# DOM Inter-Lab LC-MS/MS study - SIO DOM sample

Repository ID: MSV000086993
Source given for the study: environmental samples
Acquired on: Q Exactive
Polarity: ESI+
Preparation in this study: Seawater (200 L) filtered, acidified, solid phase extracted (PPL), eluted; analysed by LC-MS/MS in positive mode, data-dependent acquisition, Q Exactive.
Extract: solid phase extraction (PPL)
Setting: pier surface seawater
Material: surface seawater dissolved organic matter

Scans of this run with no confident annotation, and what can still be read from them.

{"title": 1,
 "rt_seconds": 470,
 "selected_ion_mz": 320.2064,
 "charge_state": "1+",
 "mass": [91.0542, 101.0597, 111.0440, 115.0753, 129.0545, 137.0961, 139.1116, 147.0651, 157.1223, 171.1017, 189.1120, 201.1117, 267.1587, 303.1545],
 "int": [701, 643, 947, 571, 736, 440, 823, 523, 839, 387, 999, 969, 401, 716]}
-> Tentative composition C15H30NO6+. Confidence 0.81.
Peak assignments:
- 91.0542: C7H7+
- 101.0597: C5H9O2+
- 111.0440: C6H7O2+
- 115.0753: C6H11O2+
- 129.0545: C6H9O3+ loss of C9H21NO3
- 137.0961: C9H13O+ loss of C6H17NO5
- 139.1116: C9H15O+ loss of C6H15NO5
- 147.0651: C6H11O4+ loss of C9H19NO2
- 157.1223: C9H17O2+ loss of C6H13NO4
- 171.1017: C9H15O3+ loss of C6H15NO3
- 189.1120: C9H17O4+ loss of C6H13NO2
- 201.1117: C10H17O4+ loss of C5H13NO2
- 267.1587: C15H23O4+ loss of 2 H2O + NH3

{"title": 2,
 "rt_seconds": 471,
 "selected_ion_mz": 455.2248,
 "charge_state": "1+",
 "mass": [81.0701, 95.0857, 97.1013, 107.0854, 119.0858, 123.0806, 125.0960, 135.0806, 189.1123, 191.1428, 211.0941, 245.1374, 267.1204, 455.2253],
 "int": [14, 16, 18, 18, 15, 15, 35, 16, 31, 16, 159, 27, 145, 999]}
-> Tentative composition C21H36NaO9+.
Peak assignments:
- 81.0701: C6H9+
- 95.0857: C7H11+
- 97.1013: C7H13+
- 107.0854: C8H11+
- 119.0858: C9H11+
- 125.0960: C8H13O+
- 135.0806: C9H11O+
- 189.1123: C9H17O4+
- 191.1428: C13H19O+
- 211.0941: C9H16NaO4+
- 245.1374: C12H21O5+
- 267.1204: C12H20NaO5+ loss of C9H16O4
- 455.2253: C21H36NaO9+ (precursor)

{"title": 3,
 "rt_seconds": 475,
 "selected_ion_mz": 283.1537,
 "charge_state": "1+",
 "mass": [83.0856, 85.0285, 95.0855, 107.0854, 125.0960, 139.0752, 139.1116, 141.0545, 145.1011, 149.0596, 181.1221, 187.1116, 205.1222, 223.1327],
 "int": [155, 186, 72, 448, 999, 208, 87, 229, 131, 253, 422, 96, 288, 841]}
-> Ion C15H23O5+, likely [M+H]+ of C15H22O5; structure open. Confidence 0.89.
Peak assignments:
- 83.0856: C6H11+
- 85.0285: C4H5O2+ loss of C11H18O3
- 95.0855: C7H11+ loss of C8H12O5
- 107.0854: C8H11+ loss of C7H12O5
- 125.0960: C8H13O+ loss of C7H10O4
- 139.0752: C8H11O2+ loss of C7H12O3
- 139.1116: C9H15O+ loss of C6H8O4
- 141.0545: C7H9O3+ loss of C8H14O2
- 145.1011: C11H13+ loss of C4H10O5
- 149.0596: C9H9O2+ loss of C6H14O3
- 181.1221: C11H17O2+ loss of C4H6O3
- 187.1116: C13H15O+ loss of C2H8O4
- 205.1222: C13H17O2+ loss of C2H6O3
- 223.1327: C13H19O3+ loss of C2H4O2

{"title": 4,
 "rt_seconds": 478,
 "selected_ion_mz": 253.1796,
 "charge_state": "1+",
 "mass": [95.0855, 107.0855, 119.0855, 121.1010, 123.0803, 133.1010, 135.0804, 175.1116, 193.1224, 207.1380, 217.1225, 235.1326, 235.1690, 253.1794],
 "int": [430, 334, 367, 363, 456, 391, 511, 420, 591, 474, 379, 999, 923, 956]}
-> Composition C15H25O3+; not identified further. Confidence 1.00.
Peak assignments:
- 95.0855: C7H11+ loss of C8H14O3
- 107.0855: C8H11+ loss of C7H14O3
- 119.0855: C9H11+ loss of C6H14O3
- 133.1010: C10H13+ loss of C5H12O3
- 135.0804: C9H11O+ loss of C6H14O2
- 175.1116: C12H15O+ loss of C3H10O2
- 193.1224: C12H17O2+ loss of C3H8O
- 207.1380: C13H19O2+ loss of C2H6O
- 235.1690: C15H23O2+ loss of H2O
- 253.1794: C15H25O3+ (precursor)

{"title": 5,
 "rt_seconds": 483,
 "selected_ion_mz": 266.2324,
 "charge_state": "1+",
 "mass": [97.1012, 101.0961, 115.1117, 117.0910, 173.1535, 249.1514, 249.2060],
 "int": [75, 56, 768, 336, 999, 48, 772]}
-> [M+NH4]+ of C13H28O4, probably Tri(propylene glycol) butyl ether, CCCCOCC(C)OCC(C)OCC(C)O. Likely class: Organooxygen compounds. Confidence 0.71.
Candidates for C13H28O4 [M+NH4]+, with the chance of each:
- Tri(propylene glycol) butyl ether, CCCCOCC(C)OCC(C)OCC(C)O 71%
- 3-[3-(3-butoxypropoxy)propoxy]propan-1-ol, CCCCOCCCOCCCOCCCO 8%
- none of these 21%
Peak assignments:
- 97.1012: C7H13+ loss of C6H19NO4
- 101.0961: C6H13O+ loss of C7H19NO3
- 115.1117: C7H15O+ loss of C6H17NO3
- 117.0910: C6H13O2+ loss of C7H19NO2
- 173.1535: C10H21O2+ loss of C3H11NO2
- 249.2060: C13H29O4+ loss of NH3

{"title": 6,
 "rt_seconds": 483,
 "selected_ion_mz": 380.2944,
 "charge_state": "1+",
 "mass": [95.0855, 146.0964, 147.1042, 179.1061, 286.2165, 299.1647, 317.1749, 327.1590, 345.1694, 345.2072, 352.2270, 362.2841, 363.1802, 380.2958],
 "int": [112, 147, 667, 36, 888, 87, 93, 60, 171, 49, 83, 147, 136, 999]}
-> Tentative composition C26H38NO+. Confidence 0.79.
Peak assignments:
- 95.0855: C7H11+
- 146.0964: C10H12N+
- 147.1042: C10H13N+•
- 286.2165: C19H28NO+ loss of C7H10
- 362.2841: C26H36N+ loss of H2O
- 380.2958: C26H38NO+ (precursor)

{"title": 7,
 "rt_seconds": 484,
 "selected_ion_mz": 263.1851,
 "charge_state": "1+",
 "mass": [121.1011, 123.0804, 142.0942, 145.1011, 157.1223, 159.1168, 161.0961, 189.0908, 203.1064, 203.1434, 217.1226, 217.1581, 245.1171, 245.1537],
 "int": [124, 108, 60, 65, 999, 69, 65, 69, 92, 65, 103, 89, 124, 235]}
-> Tentatively 2-[2-(2-hydroxyethoxy)ethoxy]ethyl heptanoate, CCCCCCC(=O)OCCOCCOCCO (C13H26O5, [M+H]+). Likely class: Fatty Acyls. Confidence 0.70.
Candidates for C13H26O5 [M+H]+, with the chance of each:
- 2-[2-(2-hydroxyethoxy)ethoxy]ethyl heptanoate, CCCCCCC(=O)OCCOCCOCCO 70%
- none of these 30%
Peak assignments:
- 145.1011: C11H13+ loss of C2H14O5
- 157.1223: C9H17O2+ loss of C4H10O3
- 159.1168: C12H15+ loss of CH12O5
- 161.0961: C11H13O+ loss of C2H14O4

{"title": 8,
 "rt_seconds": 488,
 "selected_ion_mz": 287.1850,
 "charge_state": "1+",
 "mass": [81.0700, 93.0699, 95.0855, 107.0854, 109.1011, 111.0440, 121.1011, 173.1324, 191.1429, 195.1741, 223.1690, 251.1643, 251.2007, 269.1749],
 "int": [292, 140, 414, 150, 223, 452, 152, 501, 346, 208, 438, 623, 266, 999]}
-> Tentatively 4-oxopentadecanedioic acid, O=C(O)CCCCCCCCCCC(=O)CCC(=O)O or a related isomer (C15H26O5, [M+H]+). Confidence 0.51.
Candidates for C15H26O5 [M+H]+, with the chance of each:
- 4-oxopentadecanedioic acid, O=C(O)CCCCCCCCCCC(=O)CCC(=O)O 33%
- none of these 67%
Peak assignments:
- 81.0700: C6H9+
- 93.0699: C7H9+ loss of C8H18O5
- 95.0855: C7H11+ loss of C8H16O5
- 107.0854: C8H11+ loss of C7H16O5
- 109.1011: C8H13+ loss of C7H14O5
- 111.0440: C6H7O2+ loss of C9H20O3
- 173.1324: C13H17+ loss of C2H10O5
- 191.1429: C13H19O+ loss of C2H8O4
- 195.1741: C13H23O+ loss of C2H4O4
- 223.1690: C14H23O2+ loss of CH2O2 + H2O
- 251.1643: C15H23O3+ loss of 2 H2O
- 269.1749: C15H25O4+ loss of H2O

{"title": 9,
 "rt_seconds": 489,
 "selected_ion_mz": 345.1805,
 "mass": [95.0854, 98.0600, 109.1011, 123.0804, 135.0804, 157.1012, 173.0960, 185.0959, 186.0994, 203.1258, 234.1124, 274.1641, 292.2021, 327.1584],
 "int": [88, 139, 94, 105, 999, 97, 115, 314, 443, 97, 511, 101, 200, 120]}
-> Ion C19H25N2O4+, likely [M+H]+ of C19H24N2O4; structure open. Confidence 0.75.
Peak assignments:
- 95.0854: C7H11+
- 98.0600: C5H8NO+
- 109.1011: C8H13+
- 135.0804: C9H11O+
- 157.1012: C12H13+ loss of C7H12N2O4
- 173.0960: C12H13O+ loss of C7H12N2O3
- 185.0959: C13H13O+ loss of C6H12N2O3
- 234.1124: C13H16NO3+ loss of C6H9NO

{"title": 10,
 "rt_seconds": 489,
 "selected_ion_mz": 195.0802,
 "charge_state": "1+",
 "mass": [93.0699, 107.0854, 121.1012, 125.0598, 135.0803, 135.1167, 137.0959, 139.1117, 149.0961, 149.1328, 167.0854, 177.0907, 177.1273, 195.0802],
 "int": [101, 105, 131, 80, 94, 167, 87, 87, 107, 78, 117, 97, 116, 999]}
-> Tentative composition C14H11O+.

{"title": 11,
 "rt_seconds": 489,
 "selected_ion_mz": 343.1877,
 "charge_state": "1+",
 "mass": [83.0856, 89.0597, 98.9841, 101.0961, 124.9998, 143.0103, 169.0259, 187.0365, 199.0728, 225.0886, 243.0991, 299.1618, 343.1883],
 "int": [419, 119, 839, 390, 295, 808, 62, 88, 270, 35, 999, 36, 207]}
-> Tentatively bis(2-butoxyethyl) 2-hydroxyethyl phosphate, CCCCOCCOP(=O)(OCCO)OCCOCCCC (C14H31O7P, [M+H]+). Confidence 0.63.
Candidates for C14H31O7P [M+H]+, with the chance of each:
- bis(2-butoxyethyl) 2-hydroxyethyl phosphate, CCCCOCCOP(=O)(OCCO)OCCOCCCC 63%
- CCCCOCCOCCOP(=O)(O)OCCOCCCC (in silico) 5%
- none of these 32%
Peak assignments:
- 83.0856: C6H11+
- 89.0597: C4H9O2+
- 98.9841: H4O4P+
- 101.0961: C6H13O+
- 124.9998: C2H6O4P+
- 143.0103: C2H8O5P+
- 169.0259: C4H10O5P+ loss of C10H22O2
- 187.0365: C4H12O6P+ loss of C10H20O
- 199.0728: C6H16O5P+ loss of C8H16O2
- 243.0991: C8H20O6P+ loss of C6H12O
- 343.1883: C14H32O7P+ (precursor)

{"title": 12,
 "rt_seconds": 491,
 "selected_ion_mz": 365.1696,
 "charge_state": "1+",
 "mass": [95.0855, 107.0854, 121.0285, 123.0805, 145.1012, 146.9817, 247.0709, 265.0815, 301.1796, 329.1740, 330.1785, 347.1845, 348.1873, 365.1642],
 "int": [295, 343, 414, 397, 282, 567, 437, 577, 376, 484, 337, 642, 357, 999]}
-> Ion C14H31NaO7P+, likely [M+Na]+ of C14H31O7P; structure open. Confidence 0.80.
Candidates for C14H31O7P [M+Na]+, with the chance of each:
- bis(2-butoxyethyl) 2-hydroxyethyl phosphate, CCCCOCCOP(=O)(OCCO)OCCOCCCC 18%
- none of these 82%
Peak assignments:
- 95.0855: C7H11+
- 107.0854: C8H11+
- 121.0285: C7H5O2+
- 145.1012: C11H13+
- 146.9817: C2H5NaO4P+
- 247.0709: C8H17NaO5P+ loss of C6H14O2
- 265.0815: C8H19NaO6P+ loss of C6H12O

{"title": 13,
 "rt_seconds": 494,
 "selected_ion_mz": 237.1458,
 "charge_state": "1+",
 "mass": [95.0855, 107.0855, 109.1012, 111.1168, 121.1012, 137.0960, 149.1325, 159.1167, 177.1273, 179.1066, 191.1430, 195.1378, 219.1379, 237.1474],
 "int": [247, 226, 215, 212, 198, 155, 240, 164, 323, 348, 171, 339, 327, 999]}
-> Ion C12H22NaO3+, likely [M+Na]+ of C12H22O3; structure open. Another ion of the same compound would help confirm this. Confidence 0.83.
Peak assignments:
- 95.0855: C7H11+ loss of C5H11NaO3
- 107.0855: C8H11+ loss of C4H11NaO3
- 109.1012: C8H13+ loss of C4H9NaO3
- 111.1168: C8H15+ loss of C4H7NaO3
- 137.0960: C9H13O+ loss of C3H9NaO2
- 149.1325: C11H17+ loss of CH5NaO3
- 159.1167: C12H15+ loss of H7NaO3
- 177.1273: C12H17O+ loss of H5NaO2
- 195.1378: C12H19O2+ loss of H3NaO
- 237.1474: C12H22NaO3+ (precursor)

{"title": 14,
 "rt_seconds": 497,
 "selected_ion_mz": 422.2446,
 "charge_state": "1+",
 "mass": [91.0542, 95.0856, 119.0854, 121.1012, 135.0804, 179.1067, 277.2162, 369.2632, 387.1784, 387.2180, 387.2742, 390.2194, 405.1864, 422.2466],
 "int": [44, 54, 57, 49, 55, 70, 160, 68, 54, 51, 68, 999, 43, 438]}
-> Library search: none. Ranked ion formulas (unconfirmed): C23H37NO4P+, score 0.10. Neutral losses: CH4O to 390.2194. By mass alone: 135.0804 C9H11O+, 119.0854 C9H11+, 95.0856 C7H11+.

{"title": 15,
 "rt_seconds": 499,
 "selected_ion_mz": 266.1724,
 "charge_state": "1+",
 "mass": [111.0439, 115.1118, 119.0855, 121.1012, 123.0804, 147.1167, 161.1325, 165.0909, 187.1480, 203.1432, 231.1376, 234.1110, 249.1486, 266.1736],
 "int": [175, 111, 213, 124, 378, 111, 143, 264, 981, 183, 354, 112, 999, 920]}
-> Composition C13H25NNaO3+; not identified further. Another ion of the same compound would help confirm this.

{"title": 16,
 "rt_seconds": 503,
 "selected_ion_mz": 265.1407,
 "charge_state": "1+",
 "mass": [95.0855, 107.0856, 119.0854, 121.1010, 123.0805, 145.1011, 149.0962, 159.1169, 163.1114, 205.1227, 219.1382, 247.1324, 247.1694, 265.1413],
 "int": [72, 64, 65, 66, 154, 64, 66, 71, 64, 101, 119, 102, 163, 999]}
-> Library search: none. Formula: undetermined. By mass alone: 107.0856 C8H11+, 95.0855 C7H11+.

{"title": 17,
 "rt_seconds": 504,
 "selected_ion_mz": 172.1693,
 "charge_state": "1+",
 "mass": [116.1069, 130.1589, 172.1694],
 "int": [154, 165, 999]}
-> Ion C10H22NO+, likely [M+H]+ of C10H21NO; structure open. Likely class: Carboxylic acids and derivatives. Confidence 0.99.
Candidates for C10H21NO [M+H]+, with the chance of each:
- N,N-Dibutylacetamide, CCCCN(CCCC)C(C)=O 39%
- none of these 61%
Peak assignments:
- 116.1069: C6H14NO+ loss of C4H8
- 130.1589: C8H20N+ loss of C2H2O
- 172.1694: C10H22NO+ (precursor)

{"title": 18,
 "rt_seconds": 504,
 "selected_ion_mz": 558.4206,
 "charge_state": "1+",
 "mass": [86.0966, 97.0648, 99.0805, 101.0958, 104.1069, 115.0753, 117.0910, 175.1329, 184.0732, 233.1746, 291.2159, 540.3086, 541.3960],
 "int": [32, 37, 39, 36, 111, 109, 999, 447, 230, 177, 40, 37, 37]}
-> Tentatively PPG (9), CC(O)COC(C)COC(C)COC(C)COC(C)COC(C)COC(C)COC(C)COC(C)CO (C27H56O10, [M+NH4]+). Likely class: Organooxygen compounds. Confidence 0.65.
Candidates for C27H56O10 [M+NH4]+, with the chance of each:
- PPG (9), CC(O)COC(C)COC(C)COC(C)COC(C)COC(C)COC(C)COC(C)COC(C)CO 65%
- none of these 35%
Peak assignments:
- 115.0753: C6H11O2+
- 117.0910: C6H13O2+
- 175.1329: C9H19O3+
- 184.0732: C9H12O4+•
- 233.1746: C12H25O4+
- 291.2159: C15H31O5+

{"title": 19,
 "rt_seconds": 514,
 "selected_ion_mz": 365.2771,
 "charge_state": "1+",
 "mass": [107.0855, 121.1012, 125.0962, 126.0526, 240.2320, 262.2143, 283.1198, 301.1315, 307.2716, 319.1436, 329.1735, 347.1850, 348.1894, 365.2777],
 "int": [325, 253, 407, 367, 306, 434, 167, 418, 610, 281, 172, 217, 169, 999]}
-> Tentatively Lauramidopropyl betaine, CCCCCCCCCCCC(=O)NCCC[N+](C)(C)CC(=O)[O-] or a related isomer (C19H38N2O3, [M+Na]+). Confidence 0.62.
Candidates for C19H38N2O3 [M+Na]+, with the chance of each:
- Lauramidopropyl betaine, CCCCCCCCCCCC(=O)NCCC[N+](C)(C)CC(=O)[O-] 62%
- none of these 38%
Peak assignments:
- 107.0855: C8H11+
- 125.0962: C8H13O+
- 126.0526: C4H9NNaO2+
- 240.2320: C15H30NO+ loss of C4H8NNaO2
- 262.2143: C15H29NNaO+ loss of C4H9NO2
- 307.2716: C17H36N2NaO+ loss of C2H2O2
- 365.2777: C19H38N2NaO3+ (precursor)

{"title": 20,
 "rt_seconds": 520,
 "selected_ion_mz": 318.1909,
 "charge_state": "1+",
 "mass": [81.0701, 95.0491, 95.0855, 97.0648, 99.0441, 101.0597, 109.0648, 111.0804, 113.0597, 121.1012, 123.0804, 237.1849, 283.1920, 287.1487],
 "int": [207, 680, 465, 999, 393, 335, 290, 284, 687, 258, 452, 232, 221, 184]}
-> Ion C15H28NO6+, likely [M+NH4]+ of C15H24O6; structure open. Confidence 0.86.
Peak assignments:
- 81.0701: C6H9+
- 95.0491: C6H7O+
- 95.0855: C7H11+
- 97.0648: C6H9O+
- 99.0441: C5H7O2+
- 101.0597: C5H9O2+
- 109.0648: C7H9O+
- 111.0804: C7H11O+
- 113.0597: C6H9O2+
- 287.1487: C14H23O6+ loss of CH5N

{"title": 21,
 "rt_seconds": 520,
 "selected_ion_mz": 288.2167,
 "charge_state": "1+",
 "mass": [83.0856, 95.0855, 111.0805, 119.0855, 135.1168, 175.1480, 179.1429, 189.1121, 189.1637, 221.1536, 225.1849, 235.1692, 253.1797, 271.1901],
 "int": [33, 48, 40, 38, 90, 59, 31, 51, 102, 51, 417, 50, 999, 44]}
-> Tentative composition C15H30NO4+. A better scan would help confirm this. Confidence 0.86.
Peak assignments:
- 95.0855: C7H11+ loss of C8H19NO4
- 135.1168: C10H15+ loss of C5H15NO4
- 175.1480: C13H19+ loss of C2H11NO4
- 189.1121: C9H17O4+ loss of C6H13N
- 189.1637: C14H21+ loss of CH9NO4
- 221.1536: C14H21O2+ loss of CH9NO2
- 225.1849: C14H25O2+ loss of CH5NO2
- 235.1692: C15H23O2+ loss of 2 H2O + NH3
- 253.1797: C15H25O3+ loss of H2O + NH3
- 271.1901: C15H27O4+ loss of NH3

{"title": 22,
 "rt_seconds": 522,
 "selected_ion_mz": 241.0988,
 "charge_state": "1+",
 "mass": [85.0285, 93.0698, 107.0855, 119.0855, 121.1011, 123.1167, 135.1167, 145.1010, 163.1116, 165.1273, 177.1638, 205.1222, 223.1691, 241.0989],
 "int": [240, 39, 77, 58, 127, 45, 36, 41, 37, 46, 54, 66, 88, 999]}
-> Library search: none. Formula: undetermined. Neutral losses: HCl to 205.1222. By mass alone: 165.1273 C11H17O+, 163.1116 C11H15O+, 145.1010 C11H13+, 135.1167 C10H15+, 123.1167 C9H15+, 119.0855 C9H11+, 107.0855 C8H11+, 93.0698 C7H9+, 85.0285 C4H5O2+.

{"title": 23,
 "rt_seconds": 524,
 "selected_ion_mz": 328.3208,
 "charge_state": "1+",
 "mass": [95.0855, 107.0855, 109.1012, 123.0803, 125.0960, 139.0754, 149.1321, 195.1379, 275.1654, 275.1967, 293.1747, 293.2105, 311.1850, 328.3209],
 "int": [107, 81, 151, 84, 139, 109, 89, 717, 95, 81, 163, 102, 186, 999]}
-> Tentative composition C20H42NO2+.

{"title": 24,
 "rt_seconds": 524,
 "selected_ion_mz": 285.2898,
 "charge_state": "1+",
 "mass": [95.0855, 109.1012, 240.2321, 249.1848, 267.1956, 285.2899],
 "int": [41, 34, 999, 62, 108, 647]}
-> [M+H]+ of C17H36N2O; probably N-[3-(Dimethylamino)propyl]dodecanamide, CCCCCCCCCCCC(=O)NCCCN(C)C or a near isomer. Confidence 0.74.
Candidates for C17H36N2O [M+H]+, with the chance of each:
- N-[3-(Dimethylamino)propyl]dodecanamide, CCCCCCCCCCCC(=O)NCCCN(C)C 74%
- none of these 26%
Peak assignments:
- 95.0855: C7H11+ loss of C10H26N2O
- 240.2321: C15H30NO+ loss of C2H7N
- 285.2899: C17H37N2O+ (precursor)

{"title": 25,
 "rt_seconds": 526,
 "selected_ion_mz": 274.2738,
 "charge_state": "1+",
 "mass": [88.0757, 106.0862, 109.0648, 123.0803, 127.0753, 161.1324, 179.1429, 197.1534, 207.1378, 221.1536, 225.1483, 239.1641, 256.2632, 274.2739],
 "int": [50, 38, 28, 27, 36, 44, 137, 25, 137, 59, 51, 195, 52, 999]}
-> Composition C16H36NO2+; not identified further.

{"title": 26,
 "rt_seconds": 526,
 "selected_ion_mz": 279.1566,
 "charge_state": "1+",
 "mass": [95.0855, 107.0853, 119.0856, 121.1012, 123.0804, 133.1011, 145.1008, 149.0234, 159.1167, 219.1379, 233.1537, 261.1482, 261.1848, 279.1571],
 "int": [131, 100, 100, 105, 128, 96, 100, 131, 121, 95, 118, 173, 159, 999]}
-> Tentative composition C14H24NaO4+. This spectrum alone may not be enough to confirm it. Confidence 0.51.
Peak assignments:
- 95.0855: C7H11+ loss of C7H13NaO4
- 107.0853: C8H11+ loss of C6H13NaO4
- 119.0856: C9H11+ loss of C5H13NaO4
- 133.1011: C10H13+ loss of C4H11NaO4
- 145.1008: C11H13+ loss of C3H11NaO4
- 159.1167: C12H15+ loss of C2H9NaO4
- 219.1379: C14H19O2+ loss of H5NaO2
- 279.1571: C14H24NaO4+ (precursor)

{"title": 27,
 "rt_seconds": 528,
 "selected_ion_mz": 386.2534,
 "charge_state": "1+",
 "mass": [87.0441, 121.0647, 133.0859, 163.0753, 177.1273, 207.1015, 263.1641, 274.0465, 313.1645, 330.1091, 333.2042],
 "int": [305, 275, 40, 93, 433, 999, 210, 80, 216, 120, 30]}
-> [M+NH4]+ of C20H32O6, probably Cc1cc(CCC(=O)OCCOCCOCCO)cc(C(C)(C)C)c1O. Likely class: Benzene and substituted derivatives. Confidence 0.78.
Candidates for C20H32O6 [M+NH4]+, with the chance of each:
- Cc1cc(CCC(=O)OCCOCCOCCO)cc(C(C)(C)C)c1O 78%
- none of these 22%
Peak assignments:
- 87.0441: C4H7O2+
- 121.0647: C8H9O+
- 133.0859: C6H13O3+
- 163.0753: C10H11O2+
- 177.1273: C12H17O+
- 207.1015: C12H15O3+ loss of C8H21NO3
- 313.1645: C16H25O6+ loss of C4H11N

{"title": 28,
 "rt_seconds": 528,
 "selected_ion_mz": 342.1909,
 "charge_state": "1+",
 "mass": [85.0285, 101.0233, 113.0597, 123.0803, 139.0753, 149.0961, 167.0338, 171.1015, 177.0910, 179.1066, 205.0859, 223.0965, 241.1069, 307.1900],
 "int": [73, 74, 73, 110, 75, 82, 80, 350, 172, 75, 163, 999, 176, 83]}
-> Ion C17H28NO6+, likely [M+NH4]+ of C17H24O6; structure open. Confidence 0.90.
Peak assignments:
- 85.0285: C4H5O2+
- 101.0233: C4H5O3+
- 113.0597: C6H9O2+
- 139.0753: C8H11O2+
- 149.0961: C10H13O+ loss of C7H15NO5
- 167.0338: C8H7O4+ loss of C9H21NO2
- 171.1015: C9H15O3+ loss of C8H13NO3
- 177.0910: C11H13O2+ loss of C6H15NO4
- 179.1066: C11H15O2+ loss of C6H13NO4
- 223.0965: C12H15O4+ loss of C5H13NO2
- 241.1069: C12H17O5+ loss of C5H11NO

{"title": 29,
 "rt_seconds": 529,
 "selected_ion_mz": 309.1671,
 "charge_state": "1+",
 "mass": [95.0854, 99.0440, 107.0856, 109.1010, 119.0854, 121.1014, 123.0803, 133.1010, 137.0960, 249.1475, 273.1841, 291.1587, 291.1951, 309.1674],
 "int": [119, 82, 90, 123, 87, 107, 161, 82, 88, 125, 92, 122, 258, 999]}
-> Ion C15H26NaO5+, likely [M+Na]+ of C15H26O5; structure open. Another ion of the same compound would help confirm this. Confidence 0.93.
Peak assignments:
- 95.0854: C7H11+
- 99.0440: C5H7O2+
- 107.0856: C8H11+
- 109.1010: C8H13+
- 119.0854: C9H11+ loss of C6H15NaO5
- 133.1010: C10H13+ loss of C5H13NaO5
- 137.0960: C9H13O+ loss of C6H13NaO4
- 249.1475: C15H21O3+ loss of H5NaO2
- 309.1674: C15H26NaO5+ (precursor)
